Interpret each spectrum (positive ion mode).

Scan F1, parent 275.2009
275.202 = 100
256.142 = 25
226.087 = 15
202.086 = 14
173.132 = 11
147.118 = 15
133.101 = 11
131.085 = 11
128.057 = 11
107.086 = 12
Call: Small ions: 173.132 C13H17+, 107.086 C8H11+. Elutes at 248 s.

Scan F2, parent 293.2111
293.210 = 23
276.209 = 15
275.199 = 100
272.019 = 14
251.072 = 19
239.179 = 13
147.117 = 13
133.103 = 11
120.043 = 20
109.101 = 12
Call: Ion formula probably C18H29O3+. Elutes at 248 s.

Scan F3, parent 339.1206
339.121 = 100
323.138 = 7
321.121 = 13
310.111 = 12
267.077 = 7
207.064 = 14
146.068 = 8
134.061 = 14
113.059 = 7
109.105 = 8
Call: Ion formula probably C18H20NaO5+. Elutes at 240 s.

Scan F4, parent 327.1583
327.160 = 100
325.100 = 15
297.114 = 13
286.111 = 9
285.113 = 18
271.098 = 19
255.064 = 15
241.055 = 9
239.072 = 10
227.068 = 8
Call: Ion formula C20H23O4+; adduct and structure open. A better scan would help confirm this. Elutes at 240 s.

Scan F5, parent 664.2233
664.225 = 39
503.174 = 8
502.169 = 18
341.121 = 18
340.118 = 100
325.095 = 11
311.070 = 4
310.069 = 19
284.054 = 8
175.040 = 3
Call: Losses from the precursor: C6H10O5 to 502.169, C12H20O10 to 340.118. Elutes at 240 s.

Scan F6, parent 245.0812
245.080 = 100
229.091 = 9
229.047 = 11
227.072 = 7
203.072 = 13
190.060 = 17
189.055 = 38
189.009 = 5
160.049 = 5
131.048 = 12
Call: Ion formula probably C14H13O4+. Elutes at 246 s.

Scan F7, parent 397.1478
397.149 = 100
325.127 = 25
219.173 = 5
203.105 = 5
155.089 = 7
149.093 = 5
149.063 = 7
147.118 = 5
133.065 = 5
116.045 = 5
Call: Small ions: 149.093 C5H13N2O3+. Elutes at 242 s.

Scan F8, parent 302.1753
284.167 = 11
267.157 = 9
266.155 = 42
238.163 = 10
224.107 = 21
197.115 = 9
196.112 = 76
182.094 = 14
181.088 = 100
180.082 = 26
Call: C18H24NO3+; most likely C18H23NO3 as [M+H]+. No structure assigned. (p = 0.81). Elutes at 242 s.
Annotated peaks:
- 181.088: C13H11N+•
- 196.112: C14H14N+ (C4H10O3 lost)
- 224.107: C15H14NO+ (C3H10O2 lost)
- 266.155: C18H20NO+ (2 H2O lost)

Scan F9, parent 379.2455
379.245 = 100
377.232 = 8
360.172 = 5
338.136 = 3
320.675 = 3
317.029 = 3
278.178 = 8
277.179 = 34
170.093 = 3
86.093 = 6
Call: Ion formula probably C20H36NaO5+. (p = 0.69). Elutes at 248 s.
Annotated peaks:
- 277.179: C17H25O3+ (C3H11NaO2 lost)
- 379.245: C20H36NaO5+ (precursor)

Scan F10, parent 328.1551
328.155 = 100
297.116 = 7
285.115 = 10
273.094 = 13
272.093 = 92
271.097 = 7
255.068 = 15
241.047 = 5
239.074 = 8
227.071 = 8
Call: C19H22NO4+; most likely C19H21NO4 as [M+H]+. No structure assigned. A better scan would help confirm this. (p = 0.76). Elutes at 246 s.
Annotated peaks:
- 227.071: C14H11O3+ (C5H11NO lost)
- 271.097: C16H15O4+ (C3H7N lost)
- 272.093: C15H14NO4+ (C4H8 lost)
- 328.155: C19H22NO4+ (precursor)

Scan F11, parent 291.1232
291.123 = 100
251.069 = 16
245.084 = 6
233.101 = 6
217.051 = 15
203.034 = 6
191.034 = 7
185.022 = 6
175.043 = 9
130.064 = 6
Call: Ion formula probably C16H19O5+. Elutes at 240 s.

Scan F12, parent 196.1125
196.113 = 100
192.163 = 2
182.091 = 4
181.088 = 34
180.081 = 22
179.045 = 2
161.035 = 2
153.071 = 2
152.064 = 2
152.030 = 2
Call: C14H14N+; most likely C14H13N as [M+H]+. No structure assigned. A better scan would help confirm this. (p = 0.76). Elutes at 241 s.
Annotated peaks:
- 180.081: C13H10N+ (CH4 lost)
- 181.088: C13H11N+•
- 196.113: C14H14N+ (precursor)

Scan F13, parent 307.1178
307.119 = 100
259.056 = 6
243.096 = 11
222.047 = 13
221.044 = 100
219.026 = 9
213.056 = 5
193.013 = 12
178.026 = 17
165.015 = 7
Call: C16H19O6+; most likely C16H18O6 as [M+H]+. No structure assigned. (p = 0.82). Elutes at 239 s.
Annotated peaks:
- 178.026: C9H6O4+•
- 193.013: C9H5O5+ (C7H14O lost)
- 221.044: C11H9O5+ (C5H10O lost)
- 307.119: C16H19O6+ (precursor)

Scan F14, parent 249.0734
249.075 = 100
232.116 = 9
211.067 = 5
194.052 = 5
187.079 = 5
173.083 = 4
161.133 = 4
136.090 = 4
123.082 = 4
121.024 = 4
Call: Ion formula probably C11H14NaO5+. A better scan would help confirm this. Elutes at 242 s.

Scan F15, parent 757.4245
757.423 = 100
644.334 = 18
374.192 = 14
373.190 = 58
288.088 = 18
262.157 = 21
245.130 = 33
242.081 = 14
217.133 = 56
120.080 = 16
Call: C37H57N8O9+; most likely C37H56N8O9 as [M+H]+. No structure assigned. A better scan would help confirm this. (p = 0.78). Elutes at 251 s.
Annotated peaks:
- 120.080: C8H10N+
- 217.133: C13H17N2O+
- 242.081: C14H12NO3+
- 262.157: C16H22O3+•
- 373.190: C24H25N2O2+
- 644.334: C35H44N6O6+•
- 757.423: C37H57N8O9+ (precursor)

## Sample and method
Source: Citrus sinensis
MS platform: maXis 4G
Preparation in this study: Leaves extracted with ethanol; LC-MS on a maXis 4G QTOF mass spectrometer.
Method: maXis 4G LC-MS
Extract: ethanol
Material: leaf
Study: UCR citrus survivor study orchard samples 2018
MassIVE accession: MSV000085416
